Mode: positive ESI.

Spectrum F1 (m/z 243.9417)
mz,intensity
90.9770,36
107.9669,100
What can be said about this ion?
Reads as inorganic or metal-containing ion. Eluted at 229 s.

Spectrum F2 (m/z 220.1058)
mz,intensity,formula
62.9824,4,
80.9481,4,
82.9453,100,
90.9770,38,
117.0424,22,C5H6N2Na+
133.0371,58,C5H6N2NaO+ loss of C4H9NO
146.0687,26,C6H9N3Na+ loss of C3H6O2
160.0843,27,C7H11N3Na+ loss of C2H4O2
161.0921,8,
176.1156,11,C8H15N3Na+ loss of CO2
191.0854,8,
203.0525,6,
220.1055,21,precursor
Which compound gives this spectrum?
Best ion formula, uncertain: C9H15N3NaO2+. This spectrum alone may not be enough to confirm it. Eluted at 230 s.
Possible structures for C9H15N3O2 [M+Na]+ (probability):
- Hercynine, C[N+](C)(C)C(Cc1cnc[nH]1)C(=O)[O-] 0.25
- 2-[ethyl(methyl)amino]-3-(1H-imidazol-5-yl)propanoic acid, CCN(C)C(Cc1cnc[nH]1)C(=O)O 0.08
- none of these 0.67

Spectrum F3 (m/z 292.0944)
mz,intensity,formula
80.9482,19,
82.9453,5,
107.9669,5,
143.0465,11,C8H8NaO+
149.0183,11,
164.9202,33,
185.0444,100,C9H8NNaO2+•
186.0506,16,
What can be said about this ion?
Likely formula C16H15NO3 ([M+Na]+, ion C16H15NNaO3+). Another ion of the same compound would help confirm this. Eluted at 231 s.

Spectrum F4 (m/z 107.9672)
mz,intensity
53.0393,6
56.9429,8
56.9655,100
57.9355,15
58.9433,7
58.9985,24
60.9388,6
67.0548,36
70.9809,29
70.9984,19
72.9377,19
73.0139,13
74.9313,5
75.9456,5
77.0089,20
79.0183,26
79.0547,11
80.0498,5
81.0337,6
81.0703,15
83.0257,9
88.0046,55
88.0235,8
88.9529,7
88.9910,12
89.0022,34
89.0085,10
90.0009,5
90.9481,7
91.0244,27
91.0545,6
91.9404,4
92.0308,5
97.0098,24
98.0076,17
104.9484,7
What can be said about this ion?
Formula: undetermined. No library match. Eluted at 232 s.

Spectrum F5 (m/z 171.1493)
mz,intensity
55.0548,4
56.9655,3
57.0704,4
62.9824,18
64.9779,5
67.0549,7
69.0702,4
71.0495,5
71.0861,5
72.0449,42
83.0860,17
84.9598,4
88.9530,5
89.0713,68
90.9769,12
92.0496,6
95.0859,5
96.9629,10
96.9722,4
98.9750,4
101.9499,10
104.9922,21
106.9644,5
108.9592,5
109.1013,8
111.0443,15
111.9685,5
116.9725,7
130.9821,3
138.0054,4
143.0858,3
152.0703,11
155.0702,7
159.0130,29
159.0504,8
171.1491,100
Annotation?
Likely formula C9H18N2O ([M+H]+, ion C9H19N2O+). Eluted at 234 s.

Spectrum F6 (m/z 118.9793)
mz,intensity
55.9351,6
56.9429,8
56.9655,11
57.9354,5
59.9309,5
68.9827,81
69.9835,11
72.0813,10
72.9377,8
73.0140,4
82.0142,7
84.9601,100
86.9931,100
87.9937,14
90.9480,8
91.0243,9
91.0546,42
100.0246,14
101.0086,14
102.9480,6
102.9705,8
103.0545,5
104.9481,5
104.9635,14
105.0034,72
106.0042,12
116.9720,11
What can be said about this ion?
Reads as inorganic or metal-containing ion. Eluted at 234 s.

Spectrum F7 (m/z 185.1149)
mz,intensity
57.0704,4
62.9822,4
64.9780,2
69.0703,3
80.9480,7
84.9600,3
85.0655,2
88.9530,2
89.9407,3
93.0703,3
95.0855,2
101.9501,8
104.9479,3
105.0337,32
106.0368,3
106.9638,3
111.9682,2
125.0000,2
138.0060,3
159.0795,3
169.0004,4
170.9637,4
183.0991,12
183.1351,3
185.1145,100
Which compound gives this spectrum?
Low-mass fragments fit 57.0704 C4H9+. Formula: undetermined. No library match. Eluted at 236 s.

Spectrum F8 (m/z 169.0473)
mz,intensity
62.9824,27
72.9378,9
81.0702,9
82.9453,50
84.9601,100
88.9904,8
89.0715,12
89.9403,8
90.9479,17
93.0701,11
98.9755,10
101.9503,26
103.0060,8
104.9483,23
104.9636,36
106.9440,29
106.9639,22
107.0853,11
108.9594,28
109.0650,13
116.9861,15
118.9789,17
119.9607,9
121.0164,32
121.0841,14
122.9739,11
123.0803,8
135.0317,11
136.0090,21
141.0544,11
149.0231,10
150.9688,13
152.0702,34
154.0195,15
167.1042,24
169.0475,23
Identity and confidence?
Low-mass fragments fit 89.0715 C3H9N2O+. Formula: undetermined. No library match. Eluted at 236 s.

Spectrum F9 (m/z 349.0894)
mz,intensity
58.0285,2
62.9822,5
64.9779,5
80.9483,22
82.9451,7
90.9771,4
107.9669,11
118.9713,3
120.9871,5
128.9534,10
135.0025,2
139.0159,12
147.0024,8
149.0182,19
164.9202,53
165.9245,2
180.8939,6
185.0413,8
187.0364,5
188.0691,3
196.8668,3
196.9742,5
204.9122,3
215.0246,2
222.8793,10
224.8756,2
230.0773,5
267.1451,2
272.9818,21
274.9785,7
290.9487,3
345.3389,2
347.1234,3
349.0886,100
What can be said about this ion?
Ion formula C15H18NaO8+; adduct and structure open. Much of the strong signal is not assigned to this ion. Eluted at 236 s.

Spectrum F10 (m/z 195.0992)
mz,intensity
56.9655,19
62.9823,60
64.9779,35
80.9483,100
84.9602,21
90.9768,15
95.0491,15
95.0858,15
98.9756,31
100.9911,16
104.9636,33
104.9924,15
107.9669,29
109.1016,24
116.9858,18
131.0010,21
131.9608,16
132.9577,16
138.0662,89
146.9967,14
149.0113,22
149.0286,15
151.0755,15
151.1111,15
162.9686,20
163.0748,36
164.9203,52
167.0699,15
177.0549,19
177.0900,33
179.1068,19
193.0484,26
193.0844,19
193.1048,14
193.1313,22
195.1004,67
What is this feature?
Losses from the precursor: H2O to 177.0900. Low-mass fragments fit 151.0755 C9H11O2+, 138.0662 C6H8N3O+, 109.1016 C8H13+, 95.0858 C7H11+. Formula: undetermined. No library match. Eluted at 237 s.

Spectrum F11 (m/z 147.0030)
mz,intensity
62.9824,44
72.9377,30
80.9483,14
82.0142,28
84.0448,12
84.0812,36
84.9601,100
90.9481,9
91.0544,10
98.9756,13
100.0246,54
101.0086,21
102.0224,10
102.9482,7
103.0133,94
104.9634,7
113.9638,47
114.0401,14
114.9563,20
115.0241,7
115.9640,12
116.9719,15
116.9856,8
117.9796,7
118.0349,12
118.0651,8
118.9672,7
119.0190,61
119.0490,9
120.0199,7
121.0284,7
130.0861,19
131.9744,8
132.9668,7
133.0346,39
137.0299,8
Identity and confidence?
Losses from the precursor: CO2 to 103.0133. Formula: undetermined. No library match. Eluted at 237 s.

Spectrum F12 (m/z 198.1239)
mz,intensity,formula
55.0547,5,C4H7+
60.0815,41,C3H10N+
62.9824,79,
69.0704,10,C5H9+
74.0970,57,C4H12N+
80.9483,35,
82.9453,7,
83.0858,8,C6H11+
90.9769,4,
91.0545,30,C7H7+
95.0607,100,C5H7N2+
96.0638,6,
100.0759,19,C5H10NO+ loss of C4H6N2O
101.9501,7,
104.9635,4,
106.9639,6,
107.0854,5,C8H11+ loss of CH5N3O2
111.1169,6,C8H15+ loss of CHN3O2
133.1012,4,
154.1337,66,C8H16N3+ loss of CO2
155.1367,9,
164.9201,8,
179.1065,10,C9H13N3O+•
182.0802,6,
198.1258,27,precursor
Best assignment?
Best ion formula, uncertain: C9H16N3O2+. This spectrum alone may not be enough to confirm it. Eluted at 238 s.
Possible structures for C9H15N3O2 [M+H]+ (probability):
- Hercynine, C[N+](C)(C)C(Cc1cnc[nH]1)C(=O)[O-] 0.53
- none of these 0.47

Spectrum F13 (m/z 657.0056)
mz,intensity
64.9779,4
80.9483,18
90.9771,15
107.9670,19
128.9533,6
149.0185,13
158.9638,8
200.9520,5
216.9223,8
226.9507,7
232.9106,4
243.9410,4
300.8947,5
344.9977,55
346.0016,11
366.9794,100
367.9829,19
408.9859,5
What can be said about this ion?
Reads as inorganic or metal-containing ion. Eluted at 239 s.

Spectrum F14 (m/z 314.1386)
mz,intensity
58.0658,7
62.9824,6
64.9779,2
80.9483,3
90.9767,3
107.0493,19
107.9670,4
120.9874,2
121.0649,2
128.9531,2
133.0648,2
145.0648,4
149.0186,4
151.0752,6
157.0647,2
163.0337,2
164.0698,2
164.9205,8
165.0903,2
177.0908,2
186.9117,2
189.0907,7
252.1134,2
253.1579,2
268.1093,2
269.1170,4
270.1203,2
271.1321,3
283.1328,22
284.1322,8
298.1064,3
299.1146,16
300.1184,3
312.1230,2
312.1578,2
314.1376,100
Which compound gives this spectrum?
Likely formula C18H19NO4 ([M+H]+, ion C18H20NO4+). Eluted at 240 s.

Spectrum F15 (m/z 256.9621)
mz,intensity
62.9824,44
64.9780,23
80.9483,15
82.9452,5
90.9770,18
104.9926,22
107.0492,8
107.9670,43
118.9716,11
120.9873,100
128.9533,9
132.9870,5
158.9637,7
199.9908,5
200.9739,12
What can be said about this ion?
Reads as inorganic or metal-containing ion. Eluted at 240 s.

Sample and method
Organism or sample type: Nelumbo nucifera
Instrument: Q Exactive
Study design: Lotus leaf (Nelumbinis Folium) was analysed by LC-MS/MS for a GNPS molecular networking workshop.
Method: Q Exactive
Material: leaf
Project: Workshop molecular network
